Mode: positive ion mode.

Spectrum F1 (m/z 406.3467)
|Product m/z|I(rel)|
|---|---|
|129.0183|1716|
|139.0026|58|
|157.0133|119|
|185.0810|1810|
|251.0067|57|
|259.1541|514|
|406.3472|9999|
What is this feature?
Likely siloxane background ion. A better scan would help confirm this. Confidence 0.93. Observed at 10.5 min.

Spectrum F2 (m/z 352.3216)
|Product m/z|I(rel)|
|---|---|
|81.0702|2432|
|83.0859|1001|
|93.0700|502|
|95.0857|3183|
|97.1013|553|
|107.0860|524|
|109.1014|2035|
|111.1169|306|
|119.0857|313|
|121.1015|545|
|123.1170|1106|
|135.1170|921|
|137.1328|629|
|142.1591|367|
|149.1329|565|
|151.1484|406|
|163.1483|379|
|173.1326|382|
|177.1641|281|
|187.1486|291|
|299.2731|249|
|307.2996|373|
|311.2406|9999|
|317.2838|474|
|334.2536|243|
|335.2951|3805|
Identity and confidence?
Mass differences fit NH3 to 335.2951. Ion formula probably C22H42NO2+. Confidence 0.81. Observed at 11.0 min.

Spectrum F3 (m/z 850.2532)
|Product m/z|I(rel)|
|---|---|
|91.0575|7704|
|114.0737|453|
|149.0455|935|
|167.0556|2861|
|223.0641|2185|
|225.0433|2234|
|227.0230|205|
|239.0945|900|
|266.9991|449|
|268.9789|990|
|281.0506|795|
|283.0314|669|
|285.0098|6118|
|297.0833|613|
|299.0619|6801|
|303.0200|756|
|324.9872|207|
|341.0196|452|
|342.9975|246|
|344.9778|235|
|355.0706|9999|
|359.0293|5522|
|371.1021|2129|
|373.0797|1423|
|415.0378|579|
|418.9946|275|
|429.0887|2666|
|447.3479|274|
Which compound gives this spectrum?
Likely siloxane background ion. Confidence 0.95. Observed at 11.1 min.

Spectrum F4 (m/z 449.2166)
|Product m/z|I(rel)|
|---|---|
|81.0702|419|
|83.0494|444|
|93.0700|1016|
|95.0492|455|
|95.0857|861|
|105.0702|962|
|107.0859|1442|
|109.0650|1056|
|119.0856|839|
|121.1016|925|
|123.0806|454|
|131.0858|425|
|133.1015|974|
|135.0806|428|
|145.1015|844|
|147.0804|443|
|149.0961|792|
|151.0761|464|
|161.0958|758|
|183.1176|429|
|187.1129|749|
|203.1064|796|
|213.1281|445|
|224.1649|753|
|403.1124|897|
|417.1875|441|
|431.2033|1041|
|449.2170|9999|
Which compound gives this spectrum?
Fragments: 109.0650 C7H9O+, 107.0859 C8H11+, 93.0700 C7H9+. Ion formula probably C24H33O8+. Confidence 0.57. Observed at 7.9 min.

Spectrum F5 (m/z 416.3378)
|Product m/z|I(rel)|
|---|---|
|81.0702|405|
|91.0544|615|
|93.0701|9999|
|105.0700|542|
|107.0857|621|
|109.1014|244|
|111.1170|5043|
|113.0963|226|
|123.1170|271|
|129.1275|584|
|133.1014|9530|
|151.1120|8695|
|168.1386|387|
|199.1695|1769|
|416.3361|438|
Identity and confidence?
Tentative formulas, best first: C23H46NO5+, score 0.90. Assuming C23H46NO5+: peaks explained: 151.1120 C10H15O+, 133.1014 C10H13+, 111.1170 C8H15+, 93.0701 C7H9+. Observed at 11.0 min.

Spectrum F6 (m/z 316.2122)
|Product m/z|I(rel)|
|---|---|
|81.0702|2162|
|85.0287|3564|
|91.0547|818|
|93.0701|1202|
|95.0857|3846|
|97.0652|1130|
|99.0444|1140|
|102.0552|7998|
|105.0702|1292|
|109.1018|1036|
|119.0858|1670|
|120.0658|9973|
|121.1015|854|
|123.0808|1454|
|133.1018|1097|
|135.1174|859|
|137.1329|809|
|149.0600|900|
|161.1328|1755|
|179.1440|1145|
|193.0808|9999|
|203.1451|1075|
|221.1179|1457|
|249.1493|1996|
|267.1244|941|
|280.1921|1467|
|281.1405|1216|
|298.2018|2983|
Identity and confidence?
Mass differences fit H2O to 298.2018, 2 H2O to 280.1921. Peaks explained: 120.0658 C4H10NO3+, 102.0552 C4H8NO2+, 95.0857 C7H11+, 85.0287 C4H5O2+. C16H30NO5+; most likely C16H29NO5 as [M+H]+. No structure assigned. Class: Carboxylic acids and derivatives. Confidence 0.94. Observed at 7.7 min.

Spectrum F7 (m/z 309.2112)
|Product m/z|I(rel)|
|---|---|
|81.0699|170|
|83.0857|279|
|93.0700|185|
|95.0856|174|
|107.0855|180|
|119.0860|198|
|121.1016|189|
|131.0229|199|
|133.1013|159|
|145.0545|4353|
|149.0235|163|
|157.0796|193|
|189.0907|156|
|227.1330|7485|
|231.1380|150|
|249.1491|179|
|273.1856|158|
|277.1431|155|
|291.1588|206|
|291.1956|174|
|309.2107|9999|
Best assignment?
Assigned ions: 227.1330 C10H19N4S+, 145.0545 C4H9N4S+. Ion formula probably C16H29N4S+. Confidence 0.68. Observed at 8.5 min.
Possible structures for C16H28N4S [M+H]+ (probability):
- CN(C)c1nsc(N(C2CCCCC2)C2CCCCC2)n1 (in silico) 0.14
- other 0.86

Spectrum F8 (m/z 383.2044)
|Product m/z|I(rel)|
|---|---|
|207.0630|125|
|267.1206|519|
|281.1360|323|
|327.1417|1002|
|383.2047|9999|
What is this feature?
Mass differences fit C4H8 to 327.1417. Main product ions: 327.1417 C14H24NaO7+, 281.1360 C13H22NaO5+, 267.1206 C12H20NaO5+. [M+Na]+ of C18H32O7, probably Tributyl citrate, CCCCOC(=O)CC(O)(CC(=O)OCCCC)C(=O)OCCCC. Class: Carboxylic acids and derivatives. Confidence 0.88. Observed at 10.6 min.
Possible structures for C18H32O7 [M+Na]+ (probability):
- Tributyl citrate, CCCCOC(=O)CC(O)(CC(=O)OCCCC)C(=O)OCCCC 0.88
- tris(2-methylpropyl) 2-hydroxypropane-1,2,3-tricarboxylate, CC(C)COC(=O)CC(O)(CC(=O)OCC(C)C)C(=O)OCC(C)C 0.06
- other 0.06

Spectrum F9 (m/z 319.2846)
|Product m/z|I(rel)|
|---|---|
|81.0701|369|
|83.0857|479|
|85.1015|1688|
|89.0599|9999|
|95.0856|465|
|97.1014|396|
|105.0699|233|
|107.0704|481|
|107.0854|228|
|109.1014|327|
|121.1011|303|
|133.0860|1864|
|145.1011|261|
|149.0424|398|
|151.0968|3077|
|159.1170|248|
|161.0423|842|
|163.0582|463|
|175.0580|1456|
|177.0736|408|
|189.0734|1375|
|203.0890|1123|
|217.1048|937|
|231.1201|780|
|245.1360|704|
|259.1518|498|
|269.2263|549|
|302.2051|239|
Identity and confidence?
Tentatively Triethylene Glycol Monododecyl Ether, CCCCCCCCCCCCOCCOCCOCCO or a related isomer (C18H38O4, [M+H]+). Another ion of the same compound would help confirm this. Confidence 0.55. Observed at 10.9 min.

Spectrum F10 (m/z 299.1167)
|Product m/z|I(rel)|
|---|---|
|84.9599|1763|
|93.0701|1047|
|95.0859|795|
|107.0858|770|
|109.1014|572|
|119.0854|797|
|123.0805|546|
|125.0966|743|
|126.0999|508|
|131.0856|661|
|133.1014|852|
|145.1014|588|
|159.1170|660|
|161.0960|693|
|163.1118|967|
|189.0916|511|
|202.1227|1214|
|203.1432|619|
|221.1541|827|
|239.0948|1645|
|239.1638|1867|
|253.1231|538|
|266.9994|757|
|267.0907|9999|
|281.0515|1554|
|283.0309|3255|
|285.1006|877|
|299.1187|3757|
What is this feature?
Mass differences fit CH4O to 267.0907, C2H4O2 to 239.0948. By mass alone: 163.1118 C11H15O+, 133.1014 C10H13+, 119.0854 C9H11+, 95.0859 C7H11+, 93.0701 C7H9+. Observed at 7.9 min.

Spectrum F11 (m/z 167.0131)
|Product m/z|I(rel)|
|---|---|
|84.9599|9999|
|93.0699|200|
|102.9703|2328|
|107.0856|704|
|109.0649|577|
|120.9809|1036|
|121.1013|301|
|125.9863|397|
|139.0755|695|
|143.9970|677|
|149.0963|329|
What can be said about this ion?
Likely inorganic or metal-containing ion. Confidence 0.80. Observed at 8.2 min.

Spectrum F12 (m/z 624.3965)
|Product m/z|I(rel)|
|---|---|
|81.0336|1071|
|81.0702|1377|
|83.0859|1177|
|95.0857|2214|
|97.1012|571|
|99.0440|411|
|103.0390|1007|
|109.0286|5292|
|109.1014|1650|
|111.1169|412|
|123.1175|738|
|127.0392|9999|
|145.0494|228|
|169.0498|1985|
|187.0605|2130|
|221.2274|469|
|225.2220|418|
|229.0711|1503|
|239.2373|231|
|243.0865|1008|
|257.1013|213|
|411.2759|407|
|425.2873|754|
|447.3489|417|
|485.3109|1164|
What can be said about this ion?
Peaks explained: 127.0392 C6H7O3+, 109.0286 C6H5O2+. Tentatively CCCCCCCCCCCCCCCC(=O)OC1C(O)C(COC(C)=O)OC(OCC(O)C(O)CO)C1OC(C)=O or a related isomer (C30H54O12, [M+NH4]+). Class: Saccharolipids. Confidence 0.52. Observed at 10.8 min.
Possible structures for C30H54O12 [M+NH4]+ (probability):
- CCCCCCCCCCCCCCCC(=O)OC1C(O)C(COC(C)=O)OC(OCC(O)C(O)CO)C1OC(C)=O 0.09
- CCCCCCCCCCCCCCCC(=O)OC1C(OC(C)=O)C(CO)OC(OCC(O)C(O)CO)C1OC(C)=O (in silico) 0.03
- other 0.88

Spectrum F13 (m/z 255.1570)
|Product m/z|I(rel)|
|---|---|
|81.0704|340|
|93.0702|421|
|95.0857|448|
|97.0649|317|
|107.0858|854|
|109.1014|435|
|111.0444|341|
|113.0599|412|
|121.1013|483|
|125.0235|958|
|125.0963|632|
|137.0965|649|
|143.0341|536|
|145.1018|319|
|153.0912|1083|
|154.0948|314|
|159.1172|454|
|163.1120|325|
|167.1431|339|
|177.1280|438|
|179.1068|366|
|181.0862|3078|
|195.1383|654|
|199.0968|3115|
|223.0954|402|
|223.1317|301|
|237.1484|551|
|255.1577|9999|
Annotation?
No annotation. Observed at 9.0 min.

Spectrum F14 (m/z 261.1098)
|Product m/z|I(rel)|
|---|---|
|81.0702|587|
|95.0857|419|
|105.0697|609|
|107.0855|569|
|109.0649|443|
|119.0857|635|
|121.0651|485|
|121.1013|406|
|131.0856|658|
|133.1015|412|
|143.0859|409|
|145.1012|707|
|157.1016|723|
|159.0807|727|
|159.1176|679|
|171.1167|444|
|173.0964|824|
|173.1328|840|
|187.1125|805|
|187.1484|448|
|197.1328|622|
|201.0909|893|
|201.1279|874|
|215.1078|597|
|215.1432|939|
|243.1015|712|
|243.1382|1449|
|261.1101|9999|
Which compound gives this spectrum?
Ion formula probably C13H18NaO4+. Confidence 0.77. Observed at 7.6 min.

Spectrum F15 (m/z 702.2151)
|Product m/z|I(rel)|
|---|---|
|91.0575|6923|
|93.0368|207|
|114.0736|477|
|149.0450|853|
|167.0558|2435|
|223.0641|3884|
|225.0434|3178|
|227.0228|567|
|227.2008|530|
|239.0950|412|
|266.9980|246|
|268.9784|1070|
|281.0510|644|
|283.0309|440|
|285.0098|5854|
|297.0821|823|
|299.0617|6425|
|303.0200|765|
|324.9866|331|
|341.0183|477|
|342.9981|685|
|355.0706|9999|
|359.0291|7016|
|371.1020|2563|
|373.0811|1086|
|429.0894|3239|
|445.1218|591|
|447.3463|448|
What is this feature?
Likely siloxane background ion. Confidence 0.95. Observed at 10.9 min.

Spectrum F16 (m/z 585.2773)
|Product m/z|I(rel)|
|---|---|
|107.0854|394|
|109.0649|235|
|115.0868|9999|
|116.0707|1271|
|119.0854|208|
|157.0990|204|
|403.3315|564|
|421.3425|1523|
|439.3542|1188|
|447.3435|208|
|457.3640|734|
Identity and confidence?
By mass alone: 116.0707 C5H10NO2+, 115.0868 C5H11N2O+. Observed at 9.5 min.

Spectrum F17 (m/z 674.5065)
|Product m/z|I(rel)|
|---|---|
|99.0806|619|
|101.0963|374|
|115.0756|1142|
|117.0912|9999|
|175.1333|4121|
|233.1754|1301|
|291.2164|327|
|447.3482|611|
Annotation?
Assigned ions: 233.1754 C12H25O4+, 175.1333 C9H19O3+, 117.0912 C6H13O2+. [M+NH4]+ of C33H68O12, probably PPG (11), CC(O)COC(C)COC(C)COC(C)COC(C)COC(C)COC(C)COC(C)COC(C)COC(C)COC(C)CO. Class: Organooxygen compounds. Confidence 0.71. Observed at 9.6 min.
Possible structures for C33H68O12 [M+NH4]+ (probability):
- PPG (11), CC(O)COC(C)COC(C)COC(C)COC(C)COC(C)COC(C)COC(C)COC(C)COC(C)COC(C)CO 0.71
- other 0.29

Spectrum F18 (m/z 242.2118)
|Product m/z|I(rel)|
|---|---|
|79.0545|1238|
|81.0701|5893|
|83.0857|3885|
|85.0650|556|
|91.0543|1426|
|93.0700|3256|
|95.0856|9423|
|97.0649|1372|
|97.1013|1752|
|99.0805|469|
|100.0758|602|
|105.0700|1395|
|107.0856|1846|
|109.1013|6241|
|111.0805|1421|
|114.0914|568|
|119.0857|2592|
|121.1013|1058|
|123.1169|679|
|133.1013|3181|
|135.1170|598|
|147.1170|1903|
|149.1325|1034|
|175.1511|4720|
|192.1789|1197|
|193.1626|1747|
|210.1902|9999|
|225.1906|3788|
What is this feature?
By mass alone: 109.1013 C8H13+, 97.1013 C7H13+, 95.0856 C7H11+, 83.0857 C6H11+, 81.0701 C6H9+. Observed at 9.3 min.

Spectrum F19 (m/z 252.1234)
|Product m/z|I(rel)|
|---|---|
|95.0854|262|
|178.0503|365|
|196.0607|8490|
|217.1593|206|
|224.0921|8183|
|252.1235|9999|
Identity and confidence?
Mass differences fit C2H4 to 224.0921, C4H8 to 196.0607. Fragment formulas: 224.0921 C11H14NO4+, 196.0607 C9H10NO4+, 178.0503 C9H8NO3+. [M+H]+ of C13H17NO4, probably CCOC(=O)c1cc(C(=O)OCC)c(C)nc1C. Class: Pyridines and derivatives. Confidence 0.73. Observed at 9.0 min.
Possible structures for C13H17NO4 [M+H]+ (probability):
- CCOC(=O)c1cc(C(=O)OCC)c(C)nc1C 0.73
- diethyl 2-ethylpyridine-3,5-dicarboxylate, CCOC(=O)c1cnc(CC)c(C(=O)OCC)c1 0.08
- other 0.19

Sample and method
Organism listed for the study: Coral reef
Preparation in this study: Solid-phase extraction of dissolved organic matter from seawater incubations; LC-MS/MS on Q Exactive; feature-based molecular networking with MZmine2.
Setting: coral reef, Mo'orea (mesocosm incubation)
Material: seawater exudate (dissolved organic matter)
Dataset: IIN - Coral Reef Metabolites Moorea
Tags: GNPS, iin, coral reef, Moorea
Accession: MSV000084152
